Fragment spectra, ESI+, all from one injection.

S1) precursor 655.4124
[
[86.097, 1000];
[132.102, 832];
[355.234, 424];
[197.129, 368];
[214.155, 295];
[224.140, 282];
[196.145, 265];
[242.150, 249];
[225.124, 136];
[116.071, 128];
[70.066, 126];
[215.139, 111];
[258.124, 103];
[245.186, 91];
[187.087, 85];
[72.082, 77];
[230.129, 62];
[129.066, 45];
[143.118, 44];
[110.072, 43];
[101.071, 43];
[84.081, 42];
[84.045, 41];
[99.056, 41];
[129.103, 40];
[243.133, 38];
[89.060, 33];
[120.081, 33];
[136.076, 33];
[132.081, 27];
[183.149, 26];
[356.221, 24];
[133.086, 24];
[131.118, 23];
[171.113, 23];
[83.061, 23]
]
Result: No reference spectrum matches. No confident formula. Fragments with one fitting formula: 116.071 C5H10NO2+, 86.097 C5H12N+, 72.082 C4H10N+, 70.066 C4H8N+. Commonly read as 86.097 (leucine or isoleucine immonium), though other structures fit. Retention 548 s.

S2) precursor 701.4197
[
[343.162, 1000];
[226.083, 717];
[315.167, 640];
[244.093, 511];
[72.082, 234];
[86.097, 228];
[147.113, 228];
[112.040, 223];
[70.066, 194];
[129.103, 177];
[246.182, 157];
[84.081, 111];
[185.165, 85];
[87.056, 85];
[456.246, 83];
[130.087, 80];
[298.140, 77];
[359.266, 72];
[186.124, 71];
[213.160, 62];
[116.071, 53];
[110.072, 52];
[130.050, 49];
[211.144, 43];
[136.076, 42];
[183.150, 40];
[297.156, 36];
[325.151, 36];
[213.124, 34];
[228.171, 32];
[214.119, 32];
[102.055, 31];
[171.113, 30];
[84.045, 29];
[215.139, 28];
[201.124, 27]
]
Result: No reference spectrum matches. No confident formula. Fragments with one fitting formula: 147.113 C6H15N2O2+, 116.071 C5H10NO2+, 112.040 C5H6NO2+, 87.056 C3H7N2O+, 86.097 C5H12N+, 84.081 C5H10N+, 72.082 C4H10N+, 70.066 C4H8N+. Commonly read as 70.066 (proline immonium), though other structures fit. Retention 533 s.

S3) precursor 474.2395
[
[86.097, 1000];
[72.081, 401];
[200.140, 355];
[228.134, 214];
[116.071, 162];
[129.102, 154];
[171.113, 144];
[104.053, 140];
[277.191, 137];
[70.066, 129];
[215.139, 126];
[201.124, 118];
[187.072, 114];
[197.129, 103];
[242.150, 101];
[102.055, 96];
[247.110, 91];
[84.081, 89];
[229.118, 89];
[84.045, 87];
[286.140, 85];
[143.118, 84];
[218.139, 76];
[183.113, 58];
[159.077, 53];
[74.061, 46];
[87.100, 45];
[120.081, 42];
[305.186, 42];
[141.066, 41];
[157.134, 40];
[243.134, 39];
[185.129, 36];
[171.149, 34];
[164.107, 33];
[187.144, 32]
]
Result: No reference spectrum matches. Formula candidates: C28H32N3O4+ (95% of fragment height). Fragments with one fitting formula: 159.077 C6H11N2O3+, 116.071 C5H10NO2+, 102.055 C4H8NO2+, 86.097 C5H12N+, 84.081 C5H10N+, 84.045 C4H6NO+, 72.081 C4H10N+, 70.066 C4H8N+. Commonly read as 86.097 (leucine or isoleucine immonium), though other structures fit. Retention 544 s.

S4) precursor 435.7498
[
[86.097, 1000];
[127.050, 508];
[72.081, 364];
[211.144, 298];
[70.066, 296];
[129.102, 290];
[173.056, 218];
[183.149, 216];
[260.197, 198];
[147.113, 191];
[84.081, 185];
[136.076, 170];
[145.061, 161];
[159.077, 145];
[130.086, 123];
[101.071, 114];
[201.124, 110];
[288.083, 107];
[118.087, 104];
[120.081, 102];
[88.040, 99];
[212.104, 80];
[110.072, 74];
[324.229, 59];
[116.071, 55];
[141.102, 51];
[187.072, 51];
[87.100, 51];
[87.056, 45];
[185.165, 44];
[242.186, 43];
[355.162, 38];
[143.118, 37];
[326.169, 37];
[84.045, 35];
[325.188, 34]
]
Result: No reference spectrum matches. No confident formula. Fragments with one fitting formula: 173.056 C6H9N2O4+, 159.077 C6H11N2O3+, 147.113 C6H15N2O2+, 145.061 C5H9N2O3+, 127.050 C5H7N2O2+, 120.081 C8H10N+, 118.087 C5H12NO2+, 116.071 C5H10NO2+, 110.072 C5H8N3+, 101.071 C4H9N2O+, 88.040 C3H6NO2+, 86.097 C5H12N+, 84.081 C5H10N+, 72.081 C4H10N+, 70.066 C4H8N+. Commonly read as 86.097 (leucine or isoleucine immonium), 84.081 (lysine or pipecolate immonium), 70.066 (proline immonium), though other structures fit. Retention 544 s.

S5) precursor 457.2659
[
[129.066, 1000] (C5H9N2O2+);
[110.072, 847] (C5H8N3+);
[260.139, 767];
[132.081, 702] (C9H10N+);
[72.081, 518] (C4H10N+);
[187.087, 512] (C11H11N2O+);
[86.097, 476] (C5H12N+);
[74.061, 338] (C3H8NO+);
[409.182, 300];
[159.092, 279] (C10H11N2+);
[85.040, 269] (C3H5N2O+);
[138.055, 240] (C7H8NO2+);
[237.135, 223];
[267.109, 220] (C11H15N4O4+);
[130.065, 208] (C9H8N+);
[288.134, 199];
[84.045, 186] (C4H6NO+);
[381.188, 177];
[209.140, 169];
[70.066, 159] (C4H8N+);
[116.071, 156] (C5H10NO2+);
[338.146, 135];
[261.143, 130];
[249.098, 129];
[231.098, 124] (C9H15N2O5+);
[170.060, 119] (C11H8NO+);
[199.181, 112] (C11H23N2O+);
[101.071, 104] (C4H9N2O+);
[354.214, 102];
[129.103, 99] (C6H13N2O+);
[126.055, 96] (C6H8NO2+);
[143.082, 94] (C6H11N2O2+);
[215.139, 88] (C10H19N2O3+);
[221.104, 78];
[197.129, 74] (C10H17N2O2+);
[168.066, 73] (C8H10NO3+)
]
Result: Ion C21H37N4O7+, likely [M+H]+ of C21H36N4O7; structure open. A better scan would help confirm this. Retention 532 s.
Possible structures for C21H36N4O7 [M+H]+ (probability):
CC(C)CC(NC(=O)C1CCCN1)C(=O)NC(CCC(=O)O)C(=O)NC(C(=O)O)C(C)C (in silico) (8%)
CCC(C)C(NC(=O)C1CCCN1)C(=O)NC(CCC(=O)O)C(=O)NC(C(=O)O)C(C)C (in silico) (5%)
none of these (87%)

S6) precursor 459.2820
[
[86.097, 1000] (C5H12N+);
[72.082, 576] (C4H10N+);
[199.181, 399] (C11H23N2O+);
[70.066, 264] (C4H8N+);
[227.176, 198] (C12H23N2O2+);
[120.081, 163] (C8H10N+);
[136.076, 156] (C8H10NO+);
[233.114, 140] (C9H17N2O5+);
[185.165, 103] (C10H21N2O+);
[129.103, 98] (C6H13N2O+);
[116.071, 86] (C5H10NO2+);
[229.118, 86] (C10H17N2O4+);
[84.081, 81] (C5H10N+);
[213.160, 79] (C11H21N2O2+);
[84.045, 71] (C4H6NO+);
[244.166, 71] (C11H22N3O3+);
[157.097, 70] (C7H13N2O2+);
[207.113, 61] (C11H15N2O2+);
[74.061, 61] (C3H8NO+);
[187.144, 60] (C9H19N2O2+);
[147.113, 58] (C6H15N2O2+);
[143.118, 50] (C7H15N2O+);
[201.124, 50] (C9H17N2O3+);
[110.072, 49] (C5H8N3+);
[185.092, 48] (C8H13N2O3+);
[171.113, 48] (C8H15N2O2+);
[183.113, 48] (C9H15N2O2+);
[147.077, 47] (C5H11N2O3+);
[102.055, 45] (C4H8NO2+);
[130.087, 45] (C6H12NO2+);
[233.165, 43] (C14H21N2O+);
[118.087, 42] (C5H12NO2+);
[87.100, 40];
[130.050, 35];
[101.072, 32];
[245.077, 31]
]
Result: Best ion formula, uncertain: C21H39N4O7+. Retention 536 s.

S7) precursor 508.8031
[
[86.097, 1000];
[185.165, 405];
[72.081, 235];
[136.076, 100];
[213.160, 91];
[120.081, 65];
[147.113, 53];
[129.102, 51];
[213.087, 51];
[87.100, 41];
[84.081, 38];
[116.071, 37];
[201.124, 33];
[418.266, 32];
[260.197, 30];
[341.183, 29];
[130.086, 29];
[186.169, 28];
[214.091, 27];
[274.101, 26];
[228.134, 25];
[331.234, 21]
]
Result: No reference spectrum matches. No confident formula. Fragments with one fitting formula: 147.113 C6H15N2O2+, 120.081 C8H10N+, 86.097 C5H12N+, 72.081 C4H10N+. Commonly read as 86.097 (leucine or isoleucine immonium), though other structures fit. Retention 537 s.

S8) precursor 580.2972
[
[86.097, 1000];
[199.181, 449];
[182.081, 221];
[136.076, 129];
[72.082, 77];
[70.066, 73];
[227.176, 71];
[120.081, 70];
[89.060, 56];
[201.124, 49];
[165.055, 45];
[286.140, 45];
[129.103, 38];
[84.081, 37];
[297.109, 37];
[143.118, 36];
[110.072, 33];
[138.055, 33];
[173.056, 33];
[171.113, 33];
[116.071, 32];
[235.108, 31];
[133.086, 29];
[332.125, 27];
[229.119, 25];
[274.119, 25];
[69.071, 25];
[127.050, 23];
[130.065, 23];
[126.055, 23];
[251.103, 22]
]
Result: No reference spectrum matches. No confident formula. Fragments with one fitting formula: 120.081 C8H10N+, 89.060 C4H9O2+, 86.097 C5H12N+, 72.082 C4H10N+, 70.066 C4H8N+. Commonly read as 86.097 (leucine or isoleucine immonium), though other structures fit. Retention 548 s.

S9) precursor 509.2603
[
[185.165, 1000];
[86.097, 704] (C5H12N+);
[72.081, 693] (C4H10N+);
[136.076, 534] (C8H10NO+);
[182.081, 304] (C9H12NO3+);
[213.159, 279];
[297.108, 254];
[251.102, 173];
[116.071, 141] (C5H10NO2+);
[229.118, 139];
[262.071, 107];
[231.061, 84] (C8H11N2O6+);
[279.097, 83] (C13H15N2O5+);
[328.187, 75] (C15H26N3O5+);
[201.123, 69] (C9H17N2O3+);
[237.085, 64];
[165.054, 55] (C9H9O3+);
[279.134, 46] (C14H19N2O4+);
[216.065, 35];
[233.092, 34];
[261.087, 31];
[88.040, 29];
[120.081, 25];
[183.113, 24];
[158.045, 22];
[110.071, 21]
]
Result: Ion C24H37N4O8+, likely [M+H]+ of C24H36N4O8; structure open. Class: Polypeptides. Retention 542 s.

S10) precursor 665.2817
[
[332.110, 1000];
[217.082, 517] (C8H13N2O5+);
[201.124, 384] (C9H17N2O3+);
[86.097, 344] (C5H12N+);
[70.066, 316] (C4H8N+);
[110.072, 227] (C5H8N3+);
[189.087, 222] (C7H13N2O4+);
[104.053, 210];
[72.082, 113] (C4H10N+);
[120.081, 107] (C8H10N+);
[229.119, 102] (C10H17N2O4+);
[245.077, 98] (C9H13N2O6+);
[221.096, 98];
[314.099, 78];
[126.055, 72] (C6H8NO2+);
[84.081, 71] (C5H10N+);
[129.103, 68] (C6H13N2O+);
[217.118, 68];
[314.172, 67] (C14H24N3O5+);
[116.071, 67] (C5H10NO2+);
[253.094, 65];
[60.045, 64] (C2H6NO+);
[417.199, 64];
[370.125, 63];
[217.138, 62];
[171.077, 56] (C7H11N2O3+);
[102.055, 54] (C4H8NO2+);
[84.045, 51] (C4H6NO+);
[56.050, 45] (C3H6N+);
[74.061, 45] (C3H8NO+);
[136.076, 44] (C8H10NO+);
[260.122, 44] (C5H18N5O7+);
[169.134, 39];
[225.099, 37];
[154.050, 35];
[159.092, 35]
]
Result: Ion C29H41N6O12+, likely [M+H]+ of C29H40N6O12; structure open. A better scan would help confirm this. Retention 536 s.
Possible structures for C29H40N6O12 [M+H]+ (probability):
CC(O)C(NC(=O)C1CCCN1C(=O)C(Cc1ccccc1)NC(=O)C(CCC(=O)O)NC(=O)CNC(=O)C(N)CC(=O)O)C(=O)O (in silico) (11%)
none of these (89%)

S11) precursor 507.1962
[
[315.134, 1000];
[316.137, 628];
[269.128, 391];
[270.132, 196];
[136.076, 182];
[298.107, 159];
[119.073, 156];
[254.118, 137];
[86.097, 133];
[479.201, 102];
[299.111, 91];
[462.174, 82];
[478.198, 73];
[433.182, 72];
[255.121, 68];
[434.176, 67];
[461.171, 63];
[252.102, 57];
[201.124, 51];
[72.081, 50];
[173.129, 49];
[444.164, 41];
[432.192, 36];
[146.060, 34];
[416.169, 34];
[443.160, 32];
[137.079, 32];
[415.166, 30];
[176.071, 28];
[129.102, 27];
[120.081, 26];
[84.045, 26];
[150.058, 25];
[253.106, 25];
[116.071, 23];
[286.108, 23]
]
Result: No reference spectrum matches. Formula candidates: C22H32N2NaO10+ (90% of fragment height); C24H31N2O10+ (89% of fragment height). Fragments with one fitting formula: 86.097 C5H12N+. Retention 534 s.

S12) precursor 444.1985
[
[86.097, 1000] (C5H12N+);
[70.066, 576] (C4H8N+);
[144.066, 550] (C6H10NO3+);
[110.072, 435] (C5H8N3+);
[72.082, 384] (C4H10N+);
[189.087, 361] (C7H13N2O4+);
[120.081, 297] (C8H10N+);
[292.141, 209] (C12H22NO7+);
[116.071, 195] (C5H10NO2+);
[200.103, 159] (C8H14N3O3+);
[126.055, 140] (C6H8NO2+);
[213.087, 131] (C9H13N2O4+);
[166.086, 126] (C9H12NO2+);
[229.155, 118] (C11H21N2O3+);
[74.061, 114] (C3H8NO+);
[199.181, 112] (C11H23N2O+);
[185.129, 111] (C9H17N2O2+);
[217.118, 108] (C9H17N2O4+);
[228.135, 107] (C10H18N3O3+);
[129.103, 105] (C6H13N2O+);
[227.176, 93] (C12H23N2O2+);
[84.081, 90] (C5H10N+);
[186.124, 86] (C8H16N3O2+);
[215.139, 83] (C10H19N2O3+);
[157.134, 78] (C8H17N2O+);
[129.066, 74] (C5H9N2O2+);
[214.119, 72] (C9H16N3O3+);
[171.113, 72] (C8H15N2O2+);
[171.077, 72] (C7H11N2O3+);
[195.088, 70];
[88.040, 69] (C3H6NO2+);
[217.082, 66] (C8H13N2O5+);
[84.045, 63] (C4H6NO+);
[155.082, 62] (C7H11N2O2+);
[169.134, 62] (C9H17N2O+);
[138.066, 61] (C6H8N3O+)
]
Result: Best ion formula, uncertain: C19H30N3O9+. Another ion of the same compound would help confirm this. Retention 540 s.

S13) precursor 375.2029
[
[141.102, 1000] (C7H13N2O+);
[86.097, 966] (C5H12N+);
[245.092, 813] (C13H13N2O3+);
[159.092, 630] (C10H11N2+);
[272.176, 347] (C16H22N3O+);
[187.087, 233] (C11H11N2O+);
[170.060, 180] (C11H8NO+);
[132.081, 175] (C9H10N+);
[255.150, 169] (C16H19N2O+);
[262.119, 168] (C13H16N3O3+);
[130.065, 162] (C9H8N+);
[84.081, 143] (C5H10N+);
[70.066, 128] (C4H8N+);
[116.071, 126] (C5H10NO2+);
[144.081, 112] (C10H10N+);
[227.155, 108] (C15H19N2+);
[104.053, 96];
[165.055, 90] (C9H9O3+);
[200.144, 84] (C14H18N+);
[113.108, 82] (C6H13N2+);
[120.081, 77] (C8H10N+);
[130.086, 76] (C6H12NO2+);
[72.082, 61] (C4H10N+);
[129.103, 59] (C6H13N2O+);
[315.228, 58];
[195.065, 55] (C10H11O4+);
[69.071, 47] (C5H9+);
[110.072, 38];
[136.076, 38];
[84.045, 33];
[182.081, 31];
[56.050, 29];
[147.113, 26];
[300.171, 25];
[203.082, 23];
[189.124, 23]
]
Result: [M+H]+ of C19H26N4O4; a weak lead is CCC(C)C(N)C(=O)NC(Cc1c[nH]c2ccccc12)C(=O)NCC(=O)O or something close to it. Retention 540 s.
Possible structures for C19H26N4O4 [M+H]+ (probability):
CC(C)CC(N)C(=O)NC(Cc1c[nH]c2ccccc12)C(=O)NCC(=O)O (30%)
CCC(C)C(N)C(=O)NC(Cc1c[nH]c2ccccc12)C(=O)NCC(=O)O (8%)
none of these (62%)

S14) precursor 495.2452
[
[207.113, 1000] (C11H15N2O2+);
[86.097, 838] (C5H12N+);
[136.076, 754] (C8H10NO+);
[72.081, 716] (C4H10N+);
[231.097, 708] (C9H15N2O5+);
[243.134, 662] (C11H19N2O4+);
[120.081, 596] (C8H10N+);
[84.081, 392] (C5H10N+);
[203.103, 384] (C8H15N2O4+);
[465.258, 381];
[266.090, 375] (C12H14N2O5+•);
[235.108, 371] (C12H15N2O3+);
[197.129, 369] (C10H17N2O2+);
[70.066, 307] (C4H8N+);
[215.139, 303] (C10H19N2O3+);
[155.118, 294] (C8H15N2O+);
[187.144, 289] (C9H19N2O2+);
[265.086, 256] (C17H13O3+);
[229.202, 253] (C11H25N4O+);
[110.072, 234] (C5H8N3+);
[166.086, 234] (C9H12NO2+);
[466.262, 216];
[451.243, 211];
[230.206, 206];
[201.124, 203] (C9H17N2O3+);
[132.102, 201] (C6H14NO2+);
[98.097, 194] (C6H12N+);
[214.192, 174] (C11H24N3O+);
[252.074, 160] (C8H14NO8+);
[116.071, 147] (C5H10NO2+);
[215.195, 143];
[102.055, 142] (C4H8NO2+);
[265.155, 138] (C14H21N2O3+);
[173.129, 135] (C8H17N2O2+);
[129.102, 135] (C6H13N2O+);
[156.122, 129]
]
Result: Best ion formula, uncertain: C23H35N4O8+. Retention 549 s.

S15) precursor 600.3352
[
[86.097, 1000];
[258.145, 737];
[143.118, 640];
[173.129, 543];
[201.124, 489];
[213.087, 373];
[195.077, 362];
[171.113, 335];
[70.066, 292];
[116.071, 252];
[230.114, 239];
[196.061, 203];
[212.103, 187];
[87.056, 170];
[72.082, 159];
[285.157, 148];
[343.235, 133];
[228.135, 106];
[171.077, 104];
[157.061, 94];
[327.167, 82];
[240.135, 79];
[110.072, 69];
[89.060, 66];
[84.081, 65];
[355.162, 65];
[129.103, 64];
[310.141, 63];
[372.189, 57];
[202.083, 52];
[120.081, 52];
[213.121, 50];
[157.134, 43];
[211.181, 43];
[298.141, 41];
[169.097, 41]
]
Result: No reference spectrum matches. No confident formula. Fragments with one fitting formula: 171.077 C7H11N2O3+, 157.061 C6H9N2O3+, 120.081 C8H10N+, 116.071 C5H10NO2+, 110.072 C5H8N3+, 89.060 C4H9O2+, 87.056 C3H7N2O+, 86.097 C5H12N+, 84.081 C5H10N+, 72.082 C4H10N+, 70.066 C4H8N+. Commonly read as 86.097 (leucine or isoleucine immonium), 70.066 (proline immonium), though other structures fit. Retention 548 s.

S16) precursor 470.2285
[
[295.093, 1000] (C13H15N2O6+);
[313.104, 166];
[341.099, 103];
[176.057, 95] (C6H10NO5+);
[296.096, 46];
[323.089, 42];
[308.197, 38];
[220.097, 30];
[120.045, 28];
[86.097, 24]
]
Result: Ion C25H32N3O6+, likely [M+H]+ of C25H31N3O6; structure open. A better scan would help confirm this. Retention 543 s.
Possible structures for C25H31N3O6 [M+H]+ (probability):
NCCCCN(CCCNC(=O)C=Cc1ccc(O)c(O)c1)C(=O)C=Cc1ccc(O)c(O)c1 (9%)
NCCCCNCCCN(C(=O)C=Cc1ccc(O)c(O)c1)C(=O)C=Cc1ccc(O)c(O)c1 (3%)
NCCCN(CCCCNC(=O)C=Cc1ccc(O)c(O)c1)C(=O)C=Cc1ccc(O)c(O)c1 (3%)
none of these (85%)

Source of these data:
Species: Mus musculus
Acquired on: Q-Exactive
Study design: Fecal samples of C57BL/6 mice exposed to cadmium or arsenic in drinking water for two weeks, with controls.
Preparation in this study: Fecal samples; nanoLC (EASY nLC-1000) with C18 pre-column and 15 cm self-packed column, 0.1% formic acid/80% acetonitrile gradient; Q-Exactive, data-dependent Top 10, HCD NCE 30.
Medium: drinking water
Material: feces
Strain: C57BL/6
Method: nanoLC Q-Exactive positive DDA
Time: 2 weeks exposure
Title: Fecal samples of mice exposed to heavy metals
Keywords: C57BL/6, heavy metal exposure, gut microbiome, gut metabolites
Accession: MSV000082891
